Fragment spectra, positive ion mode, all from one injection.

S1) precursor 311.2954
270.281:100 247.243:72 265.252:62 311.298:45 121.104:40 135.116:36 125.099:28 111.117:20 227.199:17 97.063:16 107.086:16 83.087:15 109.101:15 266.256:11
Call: Composition C20H39O2+; not identified further. A better scan would help confirm this. Observed at 7.5 min.

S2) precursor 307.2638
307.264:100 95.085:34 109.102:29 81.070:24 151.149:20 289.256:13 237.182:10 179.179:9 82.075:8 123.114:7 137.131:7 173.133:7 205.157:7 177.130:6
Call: Composition C20H35O2+; not identified further. Observed at 7.3 min.

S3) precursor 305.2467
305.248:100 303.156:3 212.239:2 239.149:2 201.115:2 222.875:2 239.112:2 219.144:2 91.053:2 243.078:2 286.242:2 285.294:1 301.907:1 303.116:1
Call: Tentative composition C20H33O2+. A better scan would help confirm this. Observed at 7.6 min.

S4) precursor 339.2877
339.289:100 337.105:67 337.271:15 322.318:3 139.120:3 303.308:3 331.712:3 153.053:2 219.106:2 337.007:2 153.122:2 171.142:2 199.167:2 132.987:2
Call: Tentative composition C19H40NaO3+. This ion alone may not settle the call. Observed at 7.4 min.

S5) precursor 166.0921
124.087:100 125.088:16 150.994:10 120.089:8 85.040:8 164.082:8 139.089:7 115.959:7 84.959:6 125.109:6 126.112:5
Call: No confident match or formula. Observed at 7.9 min.

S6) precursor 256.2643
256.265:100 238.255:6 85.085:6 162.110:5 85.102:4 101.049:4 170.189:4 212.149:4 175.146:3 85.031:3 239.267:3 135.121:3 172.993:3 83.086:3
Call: Tentative composition C16H34NO+. A better scan would help confirm this. Observed at 7.7 min.

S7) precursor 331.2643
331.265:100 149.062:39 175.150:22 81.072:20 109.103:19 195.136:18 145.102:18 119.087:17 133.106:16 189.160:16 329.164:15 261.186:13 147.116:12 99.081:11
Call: Composition C22H35O2+; not identified further. A better scan would help confirm this. Observed at 7.2 min.

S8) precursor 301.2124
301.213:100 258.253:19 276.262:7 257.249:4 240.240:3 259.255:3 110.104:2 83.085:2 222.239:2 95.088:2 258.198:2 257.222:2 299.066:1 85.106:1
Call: Unknown. Observed at 7.5 min.

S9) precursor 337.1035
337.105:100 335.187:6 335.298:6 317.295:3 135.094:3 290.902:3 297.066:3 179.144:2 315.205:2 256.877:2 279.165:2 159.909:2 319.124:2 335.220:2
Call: Tentative composition C18H18NaO5+. A better scan would help confirm this. Observed at 8.0 min.

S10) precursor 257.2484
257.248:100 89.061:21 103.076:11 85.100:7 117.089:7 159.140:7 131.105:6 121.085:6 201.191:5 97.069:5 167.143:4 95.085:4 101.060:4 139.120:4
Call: Tentative composition C16H33O2+. Observed at 7.4 min.

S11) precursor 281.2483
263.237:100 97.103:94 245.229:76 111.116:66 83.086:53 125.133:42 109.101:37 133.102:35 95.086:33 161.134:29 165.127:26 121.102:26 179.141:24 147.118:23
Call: Likely formula C18H32O2 ([M+H]+, ion C18H33O2+). Likely class: Fatty Acyls. (p = 0.83). Observed at 7.2 min.
Fragment ions: 83.086 C6H11+; 95.086 C7H11+; 109.101 C8H13+; 111.116 C8H15+; 121.102 C9H13+; 125.133 C9H17+; 133.102 C10H13+; 147.118 C11H15+; 165.127 C11H17O+; 263.237 C18H31O+ (H2O lost)

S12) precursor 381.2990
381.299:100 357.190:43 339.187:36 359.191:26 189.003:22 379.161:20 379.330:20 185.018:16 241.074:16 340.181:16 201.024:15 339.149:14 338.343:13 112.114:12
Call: Tentative composition C23H41O4+. A better scan would help confirm this. Some main peaks are unassigned, so the spectrum may be mixed. Observed at 7.6 min.

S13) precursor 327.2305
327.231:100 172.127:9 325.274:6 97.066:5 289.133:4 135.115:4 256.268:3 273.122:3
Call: Tentative composition C22H31O2+. A better scan would help confirm this. Observed at 7.1 min.

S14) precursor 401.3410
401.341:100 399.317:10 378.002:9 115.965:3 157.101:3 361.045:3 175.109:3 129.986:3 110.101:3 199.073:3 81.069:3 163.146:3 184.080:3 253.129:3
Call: Tentative composition C27H45O2+. A better scan would help confirm this. Observed at 8.0 min.

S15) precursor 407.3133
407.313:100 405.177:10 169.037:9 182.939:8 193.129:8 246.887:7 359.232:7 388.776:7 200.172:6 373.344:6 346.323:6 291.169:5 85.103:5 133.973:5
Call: Tentative composition C23H44NaO4+. This ion alone may not settle the call. Observed at 7.9 min.

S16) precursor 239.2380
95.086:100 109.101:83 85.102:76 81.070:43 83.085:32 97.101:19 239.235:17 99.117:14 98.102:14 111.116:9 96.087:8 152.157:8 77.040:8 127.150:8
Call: Tentatively Palmitic acid, CCCCCCCCCCCCCCCC(=O)O or a related isomer (C16H32O2, [M+H-H2O]+). (p = 0.58). Observed at 7.5 min.
Fragment ions: 81.070 C6H9+; 83.085 C6H11+; 85.102 C6H13+; 95.086 C7H11+; 97.101 C7H13+; 99.117 C7H15+; 109.101 C8H13+; 111.116 C8H15+; 239.235 precursor
Chance of each structure for C16H32O2 [M+H-H2O]+: Palmitic acid, CCCCCCCCCCCCCCCC(=O)O, p=0.58; other, p=0.42

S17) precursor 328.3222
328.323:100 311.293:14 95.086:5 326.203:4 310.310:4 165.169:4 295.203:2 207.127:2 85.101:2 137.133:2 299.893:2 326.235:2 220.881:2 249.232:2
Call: Composition C20H42NO2+; not identified further. Observed at 7.3 min.

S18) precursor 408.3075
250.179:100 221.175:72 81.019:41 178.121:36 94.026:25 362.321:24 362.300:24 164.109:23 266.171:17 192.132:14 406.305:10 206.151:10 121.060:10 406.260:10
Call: Unknown. Observed at 7.5 min.

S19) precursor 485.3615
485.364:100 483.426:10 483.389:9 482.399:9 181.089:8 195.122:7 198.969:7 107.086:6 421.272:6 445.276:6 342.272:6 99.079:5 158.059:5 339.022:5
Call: Tentative composition C31H49O4+. A better scan would help confirm this. Observed at 7.3 min.

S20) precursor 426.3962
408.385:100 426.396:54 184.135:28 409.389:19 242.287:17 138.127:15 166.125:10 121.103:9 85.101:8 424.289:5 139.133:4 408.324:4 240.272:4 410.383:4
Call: Composition C26H52NO3+; not identified further. A better scan would help confirm this. (p = 0.94). Observed at 7.7 min.
Fragment ions: 85.101 C6H13+; 138.127 C9H16N+; 408.385 C26H50NO2+ (H2O lost); 426.396 precursor

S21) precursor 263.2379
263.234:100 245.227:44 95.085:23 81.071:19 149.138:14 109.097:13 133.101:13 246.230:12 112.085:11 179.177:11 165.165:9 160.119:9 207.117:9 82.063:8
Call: Mass differences fit H2O to 245.227. Fragments with one fitting formula: 165.165 C12H21+, 133.101 C10H13+. Observed at 7.2 min.

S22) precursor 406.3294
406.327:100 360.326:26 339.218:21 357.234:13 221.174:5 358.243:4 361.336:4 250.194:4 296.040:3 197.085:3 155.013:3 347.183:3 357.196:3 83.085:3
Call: Mass differences fit CH2O2 to 360.326. Observed at 7.6 min.

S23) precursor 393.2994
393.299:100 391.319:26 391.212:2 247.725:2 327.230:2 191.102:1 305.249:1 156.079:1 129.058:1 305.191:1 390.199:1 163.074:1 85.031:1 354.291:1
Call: Tentative composition C24H41O4+. A better scan would help confirm this. Observed at 7.7 min.

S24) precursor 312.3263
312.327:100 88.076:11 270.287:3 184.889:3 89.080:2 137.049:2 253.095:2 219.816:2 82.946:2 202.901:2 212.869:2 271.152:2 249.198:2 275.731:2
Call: Tentative composition C20H42NO+. Observed at 7.9 min.

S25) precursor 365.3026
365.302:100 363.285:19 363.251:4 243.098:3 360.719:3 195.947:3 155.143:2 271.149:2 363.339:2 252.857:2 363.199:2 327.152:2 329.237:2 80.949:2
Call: Tentative composition C21H42NaO3+. A better scan would help confirm this. Observed at 7.5 min.

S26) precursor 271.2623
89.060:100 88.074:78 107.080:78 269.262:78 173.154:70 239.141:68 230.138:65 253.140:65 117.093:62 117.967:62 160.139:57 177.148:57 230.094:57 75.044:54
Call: Composition C17H35O2+; not identified further. A better scan would help confirm this. Observed at 7.8 min.

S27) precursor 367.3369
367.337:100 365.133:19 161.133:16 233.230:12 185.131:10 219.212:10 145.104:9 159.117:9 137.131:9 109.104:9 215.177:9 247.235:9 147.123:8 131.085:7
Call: Tentative composition C27H43+. Observed at 7.8 min.

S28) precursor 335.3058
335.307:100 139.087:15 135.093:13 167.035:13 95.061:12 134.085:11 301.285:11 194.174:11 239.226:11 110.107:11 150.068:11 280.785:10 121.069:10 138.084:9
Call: Tentative composition C21H39N2O+. A better scan would help confirm this. Observed at 7.8 min.

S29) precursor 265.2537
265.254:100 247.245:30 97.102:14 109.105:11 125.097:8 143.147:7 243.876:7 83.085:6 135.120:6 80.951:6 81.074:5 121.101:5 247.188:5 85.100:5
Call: Tentative composition C18H33O+. Observed at 7.6 min.

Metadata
Source: Homo sapiens
MS platform: impact
Study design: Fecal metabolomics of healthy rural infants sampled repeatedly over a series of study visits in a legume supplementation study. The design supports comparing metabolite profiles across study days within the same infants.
This injection: time: day 12; method: C18 reverse phase, ESI positive, Maxis Impact HD; clinical group: healthy; material: feces; extract: ethanol-water (9:1)
Project: Malawi Legume Study
MassIVE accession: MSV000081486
